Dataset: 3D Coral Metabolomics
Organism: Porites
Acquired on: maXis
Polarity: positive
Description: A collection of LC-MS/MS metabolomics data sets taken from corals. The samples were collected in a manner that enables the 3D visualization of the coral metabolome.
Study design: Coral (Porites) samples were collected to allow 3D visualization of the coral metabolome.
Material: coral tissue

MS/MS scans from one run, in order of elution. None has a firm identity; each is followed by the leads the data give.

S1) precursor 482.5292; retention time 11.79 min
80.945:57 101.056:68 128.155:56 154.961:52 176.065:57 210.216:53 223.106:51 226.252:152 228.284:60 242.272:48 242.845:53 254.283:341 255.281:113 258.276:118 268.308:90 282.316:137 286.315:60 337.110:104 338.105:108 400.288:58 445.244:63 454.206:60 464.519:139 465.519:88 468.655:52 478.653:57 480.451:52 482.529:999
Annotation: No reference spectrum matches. Ranked ion formulas (unconfirmed): C32H68NO+ (score 0.69, explains 32%). The first would be C32H67NO as [M+H]+. If C32H68NO+: fragments: 464.519 C32H66N+, 282.316 C19H40N+, 254.283 C17H36N+, 226.252 C15H32N+. Mass differences fit H2O to 464.519.

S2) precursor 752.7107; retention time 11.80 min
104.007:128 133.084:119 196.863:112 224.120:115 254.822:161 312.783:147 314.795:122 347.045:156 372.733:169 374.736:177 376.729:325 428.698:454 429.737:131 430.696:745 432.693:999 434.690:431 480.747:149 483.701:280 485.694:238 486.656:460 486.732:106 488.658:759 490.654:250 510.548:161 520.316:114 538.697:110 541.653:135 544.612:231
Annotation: Tentative composition C47H94NO5+.

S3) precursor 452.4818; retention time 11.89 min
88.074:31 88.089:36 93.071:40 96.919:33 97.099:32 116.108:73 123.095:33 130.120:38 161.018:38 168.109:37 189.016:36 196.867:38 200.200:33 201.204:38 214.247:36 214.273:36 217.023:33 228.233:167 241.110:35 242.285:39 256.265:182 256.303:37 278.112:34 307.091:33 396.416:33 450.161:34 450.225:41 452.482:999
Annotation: Tentative composition C30H62NO+.

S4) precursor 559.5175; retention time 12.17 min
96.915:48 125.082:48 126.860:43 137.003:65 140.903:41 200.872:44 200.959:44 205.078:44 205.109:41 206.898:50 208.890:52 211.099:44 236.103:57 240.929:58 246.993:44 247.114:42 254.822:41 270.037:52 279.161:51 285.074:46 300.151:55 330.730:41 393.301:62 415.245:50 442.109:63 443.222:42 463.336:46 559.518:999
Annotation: Tentative composition C34H68N2NaO2+. Another ion of the same compound would help confirm this.

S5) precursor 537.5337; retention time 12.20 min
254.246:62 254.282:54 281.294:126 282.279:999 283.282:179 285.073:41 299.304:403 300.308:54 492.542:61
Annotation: Tentatively N-[2-(hexadecanoylamino)ethyl]hexadecanamide, CCCCCCCCCCCCCCCC(=O)NCCNC(=O)CCCCCCCCCCCCCCC or a related isomer (C34H68N2O2, [M+H]+). Class: Fatty Acyls.
Peak assignments: 299.304 = C18H39N2O+; 282.279 = C18H36NO+; 281.294 = C18H37N2+; 254.246 = C16H32NO+
Chance of each structure for C34H68N2O2 [M+H]+: N-[2-(hexadecanoylamino)ethyl]hexadecanamide, CCCCCCCCCCCCCCCC(=O)NCCNC(=O)CCCCCCCCCCCCCCC, p=63%; not listed, p=37%

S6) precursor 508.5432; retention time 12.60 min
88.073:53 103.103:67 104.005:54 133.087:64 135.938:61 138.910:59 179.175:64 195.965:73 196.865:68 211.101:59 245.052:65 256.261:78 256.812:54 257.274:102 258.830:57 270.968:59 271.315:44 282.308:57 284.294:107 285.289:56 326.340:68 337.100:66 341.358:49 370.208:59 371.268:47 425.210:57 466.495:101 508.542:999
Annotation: Tentative composition C34H70NO+. This scan alone may not settle the call.

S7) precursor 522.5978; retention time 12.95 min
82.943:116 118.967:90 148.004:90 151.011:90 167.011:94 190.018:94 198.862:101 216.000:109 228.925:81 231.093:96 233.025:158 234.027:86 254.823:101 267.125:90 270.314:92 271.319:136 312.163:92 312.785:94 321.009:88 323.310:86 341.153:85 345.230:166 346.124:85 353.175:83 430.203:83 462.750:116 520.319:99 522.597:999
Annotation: Tentative composition C36H76N+.
